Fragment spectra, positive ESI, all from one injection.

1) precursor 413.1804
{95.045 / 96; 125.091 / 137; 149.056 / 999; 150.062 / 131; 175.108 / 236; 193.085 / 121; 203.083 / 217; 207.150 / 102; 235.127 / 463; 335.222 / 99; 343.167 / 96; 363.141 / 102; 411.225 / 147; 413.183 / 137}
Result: Best ion formula, uncertain: C20H29O9+. This scan alone may not settle the call. Some main peaks are unassigned, so the spectrum may be mixed. Elutes at 208 s.

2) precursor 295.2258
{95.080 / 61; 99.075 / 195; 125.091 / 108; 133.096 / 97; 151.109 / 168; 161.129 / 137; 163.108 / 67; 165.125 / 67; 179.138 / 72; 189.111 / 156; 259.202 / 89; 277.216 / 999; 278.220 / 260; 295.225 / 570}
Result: C18H31O3+; most likely C18H30O3 as [M+H]+. No structure assigned. Elutes at 202 s.

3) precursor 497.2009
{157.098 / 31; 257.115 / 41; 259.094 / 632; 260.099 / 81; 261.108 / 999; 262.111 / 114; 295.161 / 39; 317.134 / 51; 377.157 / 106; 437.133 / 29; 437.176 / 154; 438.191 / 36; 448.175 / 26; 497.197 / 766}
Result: Best ion formula, uncertain: C22H34NaO11+. This scan alone may not settle the call. Confidence 0.72. Elutes at 208 s.
Peaks: m/z 497.197 C22H34NaO11+ precursor; m/z 437.176 C20H30NaO9+ (loss of C2H4O2); m/z 317.134 C16H22NaO5+ (loss of C6H12O6); m/z 261.108 C13H18NaO4+

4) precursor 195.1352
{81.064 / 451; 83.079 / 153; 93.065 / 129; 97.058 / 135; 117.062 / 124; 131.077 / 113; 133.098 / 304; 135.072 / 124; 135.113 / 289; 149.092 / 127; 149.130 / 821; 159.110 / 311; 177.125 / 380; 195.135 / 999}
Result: Losses from the precursor: H2O to 177.125, CH2O2 to 149.130, C2H6O to 149.092, C2H4O2 to 135.113. Elutes at 202 s.

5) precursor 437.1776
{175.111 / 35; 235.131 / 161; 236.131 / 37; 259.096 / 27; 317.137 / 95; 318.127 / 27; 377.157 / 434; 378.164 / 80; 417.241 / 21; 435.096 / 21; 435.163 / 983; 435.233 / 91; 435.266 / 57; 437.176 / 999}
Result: C20H30NaO9+; most likely C20H30O9 as [M+Na]+. No structure assigned. Elutes at 209 s.

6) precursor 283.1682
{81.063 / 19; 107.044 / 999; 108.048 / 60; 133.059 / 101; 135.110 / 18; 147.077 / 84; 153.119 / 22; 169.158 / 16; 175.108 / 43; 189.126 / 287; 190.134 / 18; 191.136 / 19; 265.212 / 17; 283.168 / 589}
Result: Best ion formula, uncertain: C19H23O2+. This scan alone may not settle the call. Some main peaks are unassigned, so the spectrum may be mixed. Elutes at 210 s.

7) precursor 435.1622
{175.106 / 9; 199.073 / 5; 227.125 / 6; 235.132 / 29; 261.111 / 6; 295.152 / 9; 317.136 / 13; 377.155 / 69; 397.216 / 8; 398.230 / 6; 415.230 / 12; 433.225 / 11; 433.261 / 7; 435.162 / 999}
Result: Best ion formula, uncertain: C20H28NaO9+. This scan alone may not settle the call. Confidence 0.76. Elutes at 208 s.

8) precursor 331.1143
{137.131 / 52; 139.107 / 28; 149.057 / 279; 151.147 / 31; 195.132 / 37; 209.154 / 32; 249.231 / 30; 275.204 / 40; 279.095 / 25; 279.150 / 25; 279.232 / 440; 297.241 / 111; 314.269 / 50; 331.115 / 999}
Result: Best ion formula, uncertain: C18H19O6+. This scan alone may not settle the call. Elutes at 210 s.

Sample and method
Sample origin: Homo sapiens
Mass spectrometer: maXis
Material: skin
Clinical group: healthy
Project: DrugMetabolism
Tags: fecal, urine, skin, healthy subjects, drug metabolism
